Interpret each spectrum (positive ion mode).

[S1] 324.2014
strong (>30%): 87.0442 [C4H7O2+]
medium (5-30%): 57.0704 [C4H9+] 59.0497 [C3H7O+] 69.0704 [C5H9+] 282.3153
weak (<5%): 71.0859
Result: Likely formula C14H26O7 ([M+NH4]+, ion C14H30NO7+). (p = 0.74). RT 7.6 min.

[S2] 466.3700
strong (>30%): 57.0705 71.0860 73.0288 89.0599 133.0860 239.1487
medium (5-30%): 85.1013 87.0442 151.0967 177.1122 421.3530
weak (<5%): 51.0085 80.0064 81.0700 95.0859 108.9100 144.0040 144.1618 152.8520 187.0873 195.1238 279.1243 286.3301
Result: Fragments with one fitting formula: 89.0599 C4H9O2+, 87.0442 C4H7O2+, 85.1013 C6H13+, 73.0288 C3H5O2+, 71.0860 C5H11+, 57.0705 C4H9+. Often a marker: 89.0599 (polyethylene glycol unit); isomers are possible. RT 7.6 min.

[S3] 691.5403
strong (>30%): 184.0735 [C5H15NO4P+] 550.5200 [C35H68NO3+]
medium (5-30%): 57.0704 [C4H9+] 67.0546 [C5H7+] 69.0703 [C5H9+] 71.0859 [C5H11+] 81.0701 [C6H9+] 83.0857 [C6H11+] 85.1014 [C6H13+] 95.0856 [C7H11+] 109.1014 [C8H13+] 264.2687 [C18H34N+] 266.2845 [C18H36N+] 267.2316 [C17H31O2+] 306.2786 [C20H36NO+] 308.2942 [C20H38NO+] 551.5231
weak (<5%): 60.0449 97.1013 [C7H13+] 111.1173 284.2945 326.3048 532.5102 [C35H66NO2+]
Result: Tentative composition C37H76N2O7P+. (p = 0.73). RT 7.7 min.

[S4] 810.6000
strong (>30%): 86.0966 [C5H12N+] 146.9819 184.0735 [C5H15NO4P+]
medium (5-30%): 57.0705 [C4H9+] 59.0498 [C3H7O+] 67.0546 [C5H7+] 71.0858 [C5H11+] 81.0701 [C6H9+] 83.0857 [C6H11+] 95.0855 [C7H11+] 109.1014 [C8H13+] 627.5332 [C41H71O4+] 751.5318
weak (<5%): 55.0548 69.0703 [C5H9+] 71.0733 85.1014 87.0441 [C4H7O2+] 97.1013 121.1011 605.5541 810.5942 [C46H85NO8P+ precursor]
Result: Composition C46H85NO8P+; not identified further. Class: Glycerophospholipids. A better scan would help confirm this. (p = 0.94). RT 7.7 min.

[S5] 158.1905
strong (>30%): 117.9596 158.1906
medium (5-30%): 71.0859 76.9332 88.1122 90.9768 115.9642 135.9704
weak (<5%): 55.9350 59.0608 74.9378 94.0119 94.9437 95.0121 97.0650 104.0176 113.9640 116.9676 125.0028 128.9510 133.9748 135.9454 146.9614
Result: Tentative composition C10H24N+. RT 7.7 min.

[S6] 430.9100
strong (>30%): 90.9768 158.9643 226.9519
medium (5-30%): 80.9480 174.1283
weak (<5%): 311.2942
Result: Likely inorganic or metal-containing ion. (p = 0.80). RT 7.7 min.

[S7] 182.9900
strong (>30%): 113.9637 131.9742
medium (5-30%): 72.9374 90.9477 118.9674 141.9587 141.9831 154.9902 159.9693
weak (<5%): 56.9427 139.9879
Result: Likely inorganic or metal-containing ion. (p = 0.80). RT 7.7 min.

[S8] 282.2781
strong (>30%): 240.2686 [C16H34N+] 242.2845 282.2787 [C18H36NO+ precursor]
medium (5-30%): 57.0704 [C4H9+] 60.0449 [C2H6NO+] 69.0702 [C5H9+] 71.0859 [C5H11+] 83.0857 [C6H11+] 85.1012 [C6H13+] 89.0596 97.1014 [C7H13+] 111.1168 [C8H15+]
weak (<5%): 55.0547 [C4H7+] 64.9778 95.0855 [C7H11+] 109.1017 [C8H13+] 125.1329
Result: Tentative composition C18H36NO+. (p = 0.61). RT 7.6 min.
Ranked candidates for C18H37NO2 [M+H-H2O]+: N-[(2S,3R)-3-hydroxyhexadecan-2-yl]acetamide, CCCCCCCCCCCCCC(O)C(C)NC(C)=O (0.13); N-(16-hydroxyhexadecyl)acetamide, CC(=O)NCCCCCCCCCCCCCCCCO (0.05); N-(1-hydroxyhexadecan-2-yl)acetamide, CCCCCCCCCCCCCCC(CO)NC(C)=O (0.03); none of these (0.79)

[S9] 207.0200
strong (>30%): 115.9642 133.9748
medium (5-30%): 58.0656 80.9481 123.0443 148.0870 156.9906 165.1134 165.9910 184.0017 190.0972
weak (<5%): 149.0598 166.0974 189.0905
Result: Likely inorganic or metal-containing ion. A better scan would help confirm this. (p = 0.78). RT 7.7 min.

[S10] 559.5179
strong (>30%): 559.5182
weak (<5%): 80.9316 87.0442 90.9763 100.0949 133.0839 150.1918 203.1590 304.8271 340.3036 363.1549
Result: Tentative composition C34H68N2NaO2+. This ion alone may not settle the call. RT 7.7 min.

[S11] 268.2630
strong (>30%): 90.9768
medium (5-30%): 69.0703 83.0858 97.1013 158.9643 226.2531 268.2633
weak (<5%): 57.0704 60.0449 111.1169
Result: Tentative composition C17H34NO+. Some main peaks are unassigned, so the spectrum may be mixed. RT 7.7 min.

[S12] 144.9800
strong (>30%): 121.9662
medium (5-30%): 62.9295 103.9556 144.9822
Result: Likely inorganic or metal-containing ion. A better scan would help confirm this. (p = 0.77). RT 7.7 min.

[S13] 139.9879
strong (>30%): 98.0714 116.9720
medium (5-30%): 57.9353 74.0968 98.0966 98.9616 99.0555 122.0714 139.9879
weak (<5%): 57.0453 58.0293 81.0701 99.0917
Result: Probably not a sample metabolite as such: nickel adduct ion, NiC4H6N2+. (p = 0.60). RT 7.7 min.

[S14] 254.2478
strong (>30%): 69.0703 [C5H9+] 83.0858 [C6H11+] 212.2374 [C14H30N+] 254.2479 [C16H32NO+ precursor]
medium (5-30%): 55.0548 [C4H7+] 57.0704 [C4H9+] 60.0449 [C2H6NO+] 71.0860 [C5H11+] 85.1012 [C6H13+] 97.1011 [C7H13+] 111.1168 [C8H15+] 125.1325 [C9H17+]
weak (<5%): 67.0546 72.0811 81.0700 [C6H9+] 95.0857 107.0858 109.1010 195.2106 [C14H27+] 212.1194 213.1096 213.2408
Result: Likely formula C16H31NO ([M+H]+, ion C16H32NO+). (p = 0.81). RT 7.7 min.

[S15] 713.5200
strong (>30%): 120.9661 164.0085 [C2H8NNaO4P+] 306.2764 [C18H37NNaO+] 572.5015 [C35H67NNaO3+] 670.4782 [C35H70NNaO7P+] 713.5218 [C37H75N2NaO7P+ precursor]
medium (5-30%): 57.0704 [C4H9+] 67.0546 [C5H7+] 71.0859 [C5H11+] 81.0702 [C6H9+] 85.1014 [C6H13+] 86.0967 [C5H12N+] 90.9769 95.0855 [C7H11+] 145.9982 [C2H6NNaO3P+] 146.9816 [C2H5NaO4P+] 158.9643 195.0027 [C3H9NaO6P+] 198.9743 [C2H4N2O7P+] 226.9519 320.2903 404.2531 [C18H40NNaO5P+] 447.2972 530.4893 [C33H65NNaO2+] 573.5109 590.5131 [C35H69NNaO4+] 654.4834
weak (<5%): 64.9778
Result: Likely the lipid PE-Cer 35:1;O3 (C37H75N2O7P, [M+Na]+). (p = 0.86). RT 7.7 min.

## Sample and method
Species: Homo sapiens
MS platform: Q Exactive
Preparation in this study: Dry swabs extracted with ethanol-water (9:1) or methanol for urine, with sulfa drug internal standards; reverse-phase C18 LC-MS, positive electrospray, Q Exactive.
This injection: clinical group: healthy; extract: ethanol-water (9:1); material: nasal cavity; method: C18 positive ESI, Q Exactive
Title: Amerindians UrbanizationGradient
Accession: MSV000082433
